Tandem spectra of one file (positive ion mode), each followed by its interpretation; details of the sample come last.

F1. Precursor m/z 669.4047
1) 57.070/979 "C4H9+"
2) 67.055/532 "C5H7+"
3) 69.070/327
4) 71.049/319
5) 71.086/812 "C5H11+"
6) 73.029/1742 "C3H5O2+"
7) 73.065/383
8) 79.055/369
9) 81.070/850 "C6H9+"
10) 83.086/347
11) 85.101/548 "C6H13+"
12) 87.044/1427 "C4H7O2+"
13) 89.060/4379 "C4H9O2+"
14) 91.054/371
15) 93.070/451 "C7H9+"
16) 95.086/918 "C7H11+"
17) 97.065/308
18) 99.044/412 "C5H7O2+"
19) 103.039/1802 "C4H7O3+"
20) 107.086/339
21) 109.101/476 "C8H13+"
22) 119.086/331
23) 133.086/1897
24) 171.138/3354 "C10H19O2+"
25) 172.142/613
26) 177.113/593 "C8H17O4+"
27) 199.133/2201 "C11H19O3+"
28) 200.137/320
29) 227.201/9999 "C14H27O2+"
30) 228.204/459
31) 285.206/1543 "C16H29O4+"
32) 309.279/891 "C20H37O2+"
33) 447.348/407
Interpretation: Likely formula C32H60O14 ([M+H]+, ion C32H61O14+). Confidence 0.76. tR 6.8 min.

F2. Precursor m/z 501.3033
1) 261.131/299 "C10H22NaO6+"
2) 275.112/121
3) 319.137/3637 "C12H24NaO8+"
4) 320.140/184
5) 443.298/900 "C22H44NaO7+ (C2H2O2 lost)"
6) 501.304/9999 "precursor"
Interpretation: Likely CCCCCCCCCCCC(=O)OCCOCCOCCOCCOCCOCC(=O)O or a close isomer (C24H46O9, [M+Na]+). Class: Carboxylic acids and derivatives. Confidence 0.74. tR 6.8 min.
Candidates for C24H46O9 [M+Na]+, with the chance of each: CCCCCCCCCCCC(=O)OCCOCCOCCOCCOCCOCC(=O)O, p=0.74 | something else, p=0.26

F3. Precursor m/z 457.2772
1) 217.105/132 "C8H18NaO5+"
2) 275.110/3054 "C10H20NaO7+"
3) 276.113/134
4) 399.272/482 "C20H40NaO6+ (C2H2O2 lost)"
5) 457.278/9999 "precursor"
Interpretation: Likely CCCCCCCCCCCC(=O)OCCOCCOCCOCCOCC(=O)O or a close isomer (C22H42O8, [M+Na]+). Class: Carboxylic acids and derivatives. Confidence 0.71. tR 6.8 min.
Candidates for C22H42O8 [M+Na]+, with the chance of each: CCCCCCCCCCCC(=O)OCCOCCOCCOCCOCC(=O)O, p=0.71 | something else, p=0.29

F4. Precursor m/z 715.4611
1) 55.055/1104 "C4H7+"
2) 57.070/1719 "C4H9+"
3) 67.055/1274 "C5H7+"
4) 69.070/1449 "C5H9+"
5) 71.086/1182 "C5H11+"
6) 73.029/1445 "C3H5O2+"
7) 73.065/870 "C4H9O+"
8) 79.054/1388 "C6H7+"
9) 81.034/1008 "C5H5O+"
10) 81.070/1643 "C6H9+"
11) 83.086/1039 "C6H11+"
12) 85.101/1067 "C6H13+"
13) 87.044/3571 "C4H7O2+"
14) 89.060/9999 "C4H9O2+"
15) 91.054/1056 "C7H7+"
16) 93.070/1081 "C7H9+"
17) 95.086/2041 "C7H11+"
18) 97.101/1308 "C7H13+"
19) 103.039/1533 "C4H7O3+"
20) 105.070/945 "C8H9+"
21) 107.086/1007 "C8H11+"
22) 109.101/1102 "C8H13+"
23) 117.070/969 "C9H9+"
24) 119.086/829 "C9H11+"
25) 121.101/1064 "C9H13+"
26) 129.070/843 "C10H9+"
27) 131.086/1279 "C10H11+"
28) 133.086/5283
29) 133.101/1001
30) 145.102/979 "C11H13+"
31) 177.113/1003 "C8H17O4+"
32) 227.201/9047 "C14H27O2+"
33) 309.279/7612 "C20H37O2+"
34) 310.282/2585
35) 447.348/723
36) 715.461/6230 "precursor"
Interpretation: Ion formula probably C36H68NaO12+. This ion alone may not settle the call. Confidence 0.63. tR 6.8 min.

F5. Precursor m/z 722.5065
1) 57.070/1373 "C4H9+"
2) 67.055/351
3) 71.086/2666 "C5H11+"
4) 73.029/462 "C3H5O2+"
5) 73.065/345
6) 79.054/495 "C6H7+"
7) 81.034/348
8) 81.070/548 "C6H9+"
9) 85.101/1688 "C6H13+"
10) 87.044/3269 "C4H7O2+"
11) 89.060/9999 "C4H9O2+"
12) 91.054/545 "C7H7+"
13) 93.070/709 "C7H9+"
14) 95.086/532 "C7H11+"
15) 105.070/574 "C8H9+"
16) 107.086/428 "C8H11+"
17) 119.086/349
18) 121.065/1151 "C8H9O+"
19) 121.101/362
20) 131.070/647 "C6H11O3+"
21) 131.086/506 "C10H11+"
22) 133.086/5248
23) 135.117/344
24) 145.102/356
25) 147.081/773 "C10H11O+"
26) 149.097/435 "C10H13O+"
27) 159.117/302
28) 163.112/363
29) 165.091/599 "C10H13O2+"
30) 177.113/1276 "C8H17O4+"
31) 247.206/1594 "C17H27O+"
32) 291.232/1562 "C19H31O2+"
33) 447.347/484
Interpretation: Tentatively CCCCCCCCCc1ccc(OCCOCCOCCOCCOCCOCCOCCOCCOCCOCCOCCO)cc1 or a related isomer (C37H68O12, [M+NH4]+). Class: Phenol ethers. Confidence 0.52. tR 6.8 min.
Candidates for C37H68O12 [M+NH4]+, with the chance of each: CCCCCCCCCc1ccc(OCCOCCOCCOCCOCCOCCOCCOCCOCCOCCOCCO)cc1, p=0.37 | CCCCCCC(C)(C)c1ccc(OCCOCCOCCOCCOCCOCCOCCOCCOCCOCCOCCO)cc1, p=0.11 | CCC(C)CCC(CC)c1ccc(OCCOCCOCCOCCOCCOCCOCCOCCOCCOCCOCCO)cc1, p=0.06 | something else, p=0.46

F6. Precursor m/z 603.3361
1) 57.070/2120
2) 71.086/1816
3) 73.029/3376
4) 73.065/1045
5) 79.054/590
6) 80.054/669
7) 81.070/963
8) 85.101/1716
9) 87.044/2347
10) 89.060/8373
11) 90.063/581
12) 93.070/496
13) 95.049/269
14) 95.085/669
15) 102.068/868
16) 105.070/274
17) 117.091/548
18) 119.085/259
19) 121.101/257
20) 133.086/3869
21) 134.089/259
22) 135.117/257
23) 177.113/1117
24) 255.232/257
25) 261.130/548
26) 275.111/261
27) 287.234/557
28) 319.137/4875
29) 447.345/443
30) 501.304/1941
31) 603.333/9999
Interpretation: Low-mass fragments fit 95.085 C7H11+, 93.070 C7H9+, 89.060 C4H9O2+, 87.044 C4H7O2+, 85.101 C6H13+, 81.070 C6H9+, 79.054 C6H7+, 73.065 C4H9O+, 73.029 C3H5O2+, 71.086 C5H11+, 57.070 C4H9+. Possible markers: 89.060 (polyethylene glycol unit). tR 6.8 min.

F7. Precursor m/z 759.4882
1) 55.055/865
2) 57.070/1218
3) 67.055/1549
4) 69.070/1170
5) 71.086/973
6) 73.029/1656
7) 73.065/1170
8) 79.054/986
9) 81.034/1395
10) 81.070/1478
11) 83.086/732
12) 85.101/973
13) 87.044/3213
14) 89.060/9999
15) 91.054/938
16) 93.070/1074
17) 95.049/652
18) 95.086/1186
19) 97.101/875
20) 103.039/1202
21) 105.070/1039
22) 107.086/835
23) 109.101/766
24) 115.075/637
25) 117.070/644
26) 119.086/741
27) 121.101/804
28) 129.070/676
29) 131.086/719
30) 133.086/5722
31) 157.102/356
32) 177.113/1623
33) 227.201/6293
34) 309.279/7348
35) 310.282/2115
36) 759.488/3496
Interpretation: Candidate ion formulas, none certain: C40H71O13+ (95% of fragment height). The first would be C40H70O13 as [M+H]+. If C40H71O13+: peaks explained: 309.279 C20H37O2+, 227.201 C14H27O2+, 177.113 C8H17O4+, 131.086 C10H11+, 129.070 C10H9+, 121.101 C9H13+, 119.086 C9H11+, 117.070 C9H9+, 115.075 C6H11O2+, 109.101 C8H13+, 107.086 C8H11+, 105.070 C8H9+, 103.039 C4H7O3+, 97.101 C7H13+, 95.086 C7H11+, 95.049 C6H7O+, 93.070 C7H9+, 91.054 C7H7+, 89.060 C4H9O2+, 87.044 C4H7O2+, 85.101 C6H13+, 83.086 C6H11+, 81.070 C6H9+, 81.034 C5H5O+, 79.054 C6H7+, 73.065 C4H9O+, 73.029 C3H5O2+, 71.086 C5H11+, 69.070 C5H9+, 67.055 C5H7+, 57.070 C4H9+, 55.055 C4H7+. tR 6.8 min.

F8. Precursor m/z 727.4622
1) 57.070/1258 "C4H9+"
2) 67.055/2553 "C5H7+"
3) 69.070/1384 "C5H9+"
4) 73.029/1907 "C3H5O2+"
5) 79.054/2693 "C6H7+"
6) 81.070/3567 "C6H9+"
7) 87.044/3300 "C4H7O2+"
8) 89.060/9999 "C4H9O2+"
9) 91.054/2832 "C7H7+"
10) 93.070/3654 "C7H9+"
11) 95.049/1752 "C6H7O+"
12) 95.086/3542 "C7H11+"
13) 99.044/1968 "C5H7O2+"
14) 105.070/2986 "C8H9+"
15) 107.086/2489 "C8H11+"
16) 109.101/1682 "C8H13+"
17) 117.070/1661 "C9H9+"
18) 119.086/2427 "C9H11+"
19) 121.101/2051 "C9H13+"
20) 129.070/1297 "C10H9+"
21) 131.086/3120 "C10H11+"
22) 133.086/3664
23) 133.101/2348
24) 135.117/1470 "C10H15+"
25) 143.085/1267 "C11H11+"
26) 145.101/2406 "C11H13+"
27) 147.117/1553 "C11H15+"
28) 157.101/1191 "C12H13+"
29) 159.117/2104 "C12H15+"
30) 161.133/1139 "C12H17+"
31) 173.133/1288 "C13H17+"
32) 177.113/1145 "C8H17O4+"
33) 185.133/1561 "C14H17+"
34) 227.201/2009 "C14H27O2+"
35) 297.242/1692 "C18H33O3+"
36) 727.463/5063 "precursor"
Interpretation: Ion formula probably C37H68NaO12+. A better scan would help confirm this. Confidence 0.68. tR 6.8 min.
Candidates for C37H68O12 [M+Na]+, with the chance of each: CCCCCCC(C)(C)c1ccc(OCCOCCOCCOCCOCCOCCOCCOCCOCCOCCOCCO)cc1, p=0.09 | CCCCCCCCCc1ccc(OCCOCCOCCOCCOCCOCCOCCOCCOCCOCCOCCO)cc1, p=0.03 | something else, p=0.88

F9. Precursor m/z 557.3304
1) 57.070/2634 "C4H9+"
2) 67.055/3176 "C5H7+"
3) 69.070/1136 "C5H9+"
4) 71.086/2434 "C5H11+"
5) 73.029/2049 "C3H5O2+"
6) 73.065/1226 "C4H9O+"
7) 79.054/2317 "C6H7+"
8) 81.070/4340 "C6H9+"
9) 85.101/2126 "C6H13+"
10) 87.044/2030 "C4H7O2+"
11) 89.060/9999 "C4H9O2+"
12) 91.054/2420 "C7H7+"
13) 93.070/3720 "C7H9+"
14) 95.086/5268 "C7H11+"
15) 105.070/3491 "C8H9+"
16) 107.086/3188 "C8H11+"
17) 109.101/2885 "C8H13+"
18) 117.070/1404 "C9H9+"
19) 119.086/4099 "C9H11+"
20) 121.101/3479 "C9H13+"
21) 123.117/1352 "C9H15+"
22) 131.086/2885 "C10H11+"
23) 133.086/3706
24) 133.101/3764
25) 135.117/2778 "C10H15+"
26) 145.101/2920 "C11H13+"
27) 147.117/3547 "C11H15+"
28) 149.133/2073 "C11H17+"
29) 159.117/2717 "C12H15+"
30) 161.133/3330 "C12H17+"
31) 163.148/1157 "C12H19+"
32) 173.133/2986 "C13H17+"
33) 175.148/2467 "C13H19+"
34) 187.148/2729 "C14H19+"
35) 201.164/2590 "C15H21+"
36) 257.227/4113 "C19H29+"
Interpretation: Ion formula probably C29H49O10+. The call may need more than this one scan. Confidence 0.67. tR 6.8 min.

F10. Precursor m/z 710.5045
1) 67.055/451 "C5H7+"
2) 69.070/573 "C5H9+"
3) 81.070/672 "C6H9+"
4) 83.086/357
5) 87.044/601 "C4H7O2+"
6) 89.060/3386 "C4H9O2+"
7) 93.070/518 "C7H9+"
8) 95.086/741 "C7H11+"
9) 99.044/500 "C5H7O2+"
10) 107.086/354
11) 109.101/407 "C8H13+"
12) 121.101/332
13) 133.086/2002
14) 135.117/351
15) 153.128/699 "C10H17O+"
16) 177.113/505 "C8H17O4+"
17) 323.258/9999 "C20H35O3+"
18) 324.262/1099
Interpretation: Likely formula C36H68O12 ([M+NH4]+, ion C36H72NO12+). A better scan would help confirm this. Confidence 0.73. tR 6.8 min.

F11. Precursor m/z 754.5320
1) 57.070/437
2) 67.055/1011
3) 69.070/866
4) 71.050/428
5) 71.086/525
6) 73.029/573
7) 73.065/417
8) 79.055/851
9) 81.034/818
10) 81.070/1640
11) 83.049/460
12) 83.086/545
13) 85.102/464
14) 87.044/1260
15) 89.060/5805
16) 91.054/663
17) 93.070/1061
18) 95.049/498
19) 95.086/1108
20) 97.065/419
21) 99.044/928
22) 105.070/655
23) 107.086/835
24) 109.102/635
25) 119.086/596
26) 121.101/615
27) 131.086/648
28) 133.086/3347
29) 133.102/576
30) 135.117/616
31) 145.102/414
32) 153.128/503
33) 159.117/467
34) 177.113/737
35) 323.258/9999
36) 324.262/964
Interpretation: Low-mass fragments fit 153.128 C10H17O+, 135.117 C10H15+, 131.086 C10H11+, 121.101 C9H13+, 119.086 C9H11+, 109.102 C8H13+, 107.086 C8H11+, 105.070 C8H9+, 99.044 C5H7O2+, 95.086 C7H11+, 93.070 C7H9+, 91.054 C7H7+, 89.060 C4H9O2+, 87.044 C4H7O2+, 83.086 C6H11+, 81.070 C6H9+, 81.034 C5H5O+, 79.055 C6H7+, 73.029 C3H5O2+, 71.086 C5H11+, 69.070 C5H9+, 67.055 C5H7+. Possible markers: 89.060 (polyethylene glycol unit). tR 6.8 min.

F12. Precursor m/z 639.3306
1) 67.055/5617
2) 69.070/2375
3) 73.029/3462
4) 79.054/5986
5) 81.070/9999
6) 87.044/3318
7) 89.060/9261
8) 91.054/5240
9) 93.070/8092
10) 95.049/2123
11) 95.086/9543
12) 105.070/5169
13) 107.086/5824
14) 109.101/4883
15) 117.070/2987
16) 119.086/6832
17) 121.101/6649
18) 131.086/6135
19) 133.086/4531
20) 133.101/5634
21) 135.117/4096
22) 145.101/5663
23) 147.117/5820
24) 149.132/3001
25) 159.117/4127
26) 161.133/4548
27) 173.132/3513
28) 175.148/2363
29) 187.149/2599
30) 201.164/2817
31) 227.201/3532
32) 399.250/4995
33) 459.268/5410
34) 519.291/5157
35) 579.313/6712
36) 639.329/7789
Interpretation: Precursor loses C6H12O6 to 459.268. Low-mass fragments fit 173.132 C13H17+, 161.133 C12H17+, 159.117 C12H15+, 149.132 C11H17+, 147.117 C11H15+, 145.101 C11H13+, 135.117 C10H15+, 131.086 C10H11+, 121.101 C9H13+, 119.086 C9H11+, 117.070 C9H9+, 109.101 C8H13+, 107.086 C8H11+, 105.070 C8H9+, 95.086 C7H11+, 95.049 C6H7O+, 93.070 C7H9+, 91.054 C7H7+, 89.060 C4H9O2+, 87.044 C4H7O2+, 81.070 C6H9+, 79.054 C6H7+, 73.029 C3H5O2+, 69.070 C5H9+, 67.055 C5H7+. Possible markers: 91.054 (benzyl or tropylium), 89.060 (polyethylene glycol unit). tR 6.9 min.

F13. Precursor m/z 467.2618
1) 55.055/383 "C4H7+"
2) 57.070/806 "C4H9+"
3) 67.055/1698 "C5H7+"
4) 69.070/689 "C5H9+"
5) 71.086/553 "C5H11+"
6) 79.054/1243 "C6H7+"
7) 81.070/2507 "C6H9+"
8) 83.086/484 "C6H11+"
9) 85.101/423 "C6H13+"
10) 87.044/347 "C4H7O2+"
11) 89.060/1546 "C4H9O2+"
12) 93.070/2119 "C7H9+"
13) 95.049/332 "C6H7O+"
14) 95.086/2578 "C7H11+"
15) 97.101/435 "C7H13+"
16) 107.086/1798 "C8H11+"
17) 109.101/1742 "C8H13+"
18) 121.101/2185 "C9H13+"
19) 123.117/1132 "C9H15+"
20) 131.086/319 "C10H11+"
21) 133.086/745
22) 133.101/317
23) 135.117/2257 "C10H15+"
24) 137.133/305 "C10H17+"
25) 145.102/322 "C11H13+"
26) 149.133/2278 "C11H17+"
27) 163.148/762 "C12H19+"
28) 205.195/2081 "C15H25+"
29) 227.201/2398 "C14H27O2+"
30) 228.204/1948
31) 285.206/496 "C16H29O4+"
32) 287.197/1042 "C17H28NaO2+"
33) 347.220/3410 "C19H32NaO4+"
34) 407.240/6493 "C21H36NaO6+ (C2H4O2 lost)"
35) 408.243/644
36) 467.261/9999 "precursor"
Interpretation: Likely formula C23H40O8 ([M+Na]+, ion C23H40NaO8+). Confidence 0.75. tR 6.9 min.

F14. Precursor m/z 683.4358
1) 57.070/1225 "C4H9+"
2) 67.055/1338 "C5H7+"
3) 69.070/843 "C5H9+"
4) 71.086/1323 "C5H11+"
5) 73.029/2507 "C3H5O2+"
6) 73.065/1031 "C4H9O+"
7) 79.054/1423 "C6H7+"
8) 80.055/483
9) 81.034/1029 "C5H5O+"
10) 81.070/1886 "C6H9+"
11) 85.101/781 "C6H13+"
12) 87.044/3330 "C4H7O2+"
13) 89.060/9999 "C4H9O2+"
14) 91.054/1183 "C7H7+"
15) 93.070/1365 "C7H9+"
16) 95.086/1883 "C7H11+"
17) 97.101/986 "C7H13+"
18) 99.044/4077 "C5H7O2+"
19) 103.039/481 "C4H7O3+"
20) 105.070/1120 "C8H9+"
21) 107.086/1125 "C8H11+"
22) 109.101/1200 "C8H13+"
23) 115.075/804 "C6H11O2+"
24) 121.101/1539 "C9H13+"
25) 131.086/868 "C10H11+"
26) 133.086/5082
27) 133.101/912
28) 171.138/1800 "C10H19O2+"
29) 177.112/1402 "C8H17O4+"
30) 199.170/1213 "C12H23O2+"
31) 213.149/1305 "C12H21O3+"
32) 225.222/960 "C15H29O+"
33) 227.200/2074 "C14H27O2+"
34) 297.243/3723 "C18H33O3+"
35) 309.279/775 "C20H37O2+"
36) 683.437/7763 "precursor"
Interpretation: Likely formula C35H64O11 ([M+Na]+, ion C35H64NaO11+). A better scan would help confirm this. Confidence 0.71. tR 6.9 min.
Candidates for C35H64O11 [M+Na]+, with the chance of each: CCCCCCC(C)(C)c1ccc(OCCOCCOCCOCCOCCOCCOCCOCCOCCOCCO)cc1, p=0.08 | CCCCCCCCCc1ccc(OCCOCCOCCOCCOCCOCCOCCOCCOCCOCCO)cc1, p=0.05 | something else, p=0.87

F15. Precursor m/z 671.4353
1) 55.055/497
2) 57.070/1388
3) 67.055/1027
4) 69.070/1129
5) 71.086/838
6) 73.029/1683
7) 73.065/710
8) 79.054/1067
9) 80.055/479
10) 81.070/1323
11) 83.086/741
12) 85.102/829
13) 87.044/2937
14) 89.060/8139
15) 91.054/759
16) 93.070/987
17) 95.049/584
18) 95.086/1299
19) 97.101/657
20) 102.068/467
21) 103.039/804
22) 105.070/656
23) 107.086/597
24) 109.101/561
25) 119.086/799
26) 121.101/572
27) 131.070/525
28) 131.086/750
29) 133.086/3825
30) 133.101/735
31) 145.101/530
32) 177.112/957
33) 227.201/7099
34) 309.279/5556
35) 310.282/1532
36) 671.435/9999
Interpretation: Candidate ion formulas, none certain: C36H63O11+ (95% of fragment height). The first would be C36H62O11 as [M+H]+. If C36H63O11+: main product ions: 309.279 C20H37O2+, 227.201 C14H27O2+, 177.112 C8H17O4+, 145.101 C11H13+, 131.086 C10H11+, 131.070 C6H11O3+, 121.101 C9H13+, 119.086 C9H11+, 109.101 C8H13+, 107.086 C8H11+, 105.070 C8H9+, 103.039 C4H7O3+, 97.101 C7H13+, 95.086 C7H11+, 95.049 C6H7O+, 93.070 C7H9+, 91.054 C7H7+, 89.060 C4H9O2+, 87.044 C4H7O2+, 85.102 C6H13+, 83.086 C6H11+, 81.070 C6H9+, 79.054 C6H7+, 73.065 C4H9O+, 73.029 C3H5O2+, 71.086 C5H11+, 69.070 C5H9+, 67.055 C5H7+, 57.070 C4H9+, 55.055 C4H7+. tR 6.9 min.

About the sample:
Sample origin: Homo sapiens
Acquired on: Q Exactive
Preparation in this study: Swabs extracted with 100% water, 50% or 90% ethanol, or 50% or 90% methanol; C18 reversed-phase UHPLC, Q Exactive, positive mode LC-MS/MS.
Swab type: S1
Method: C18 RP-UHPLC Q Exactive positive
Material: feces
Extract: 90% methanol
Dataset: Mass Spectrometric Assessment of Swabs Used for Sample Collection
Keywords: Swab, metabolomics, GNPS, feces
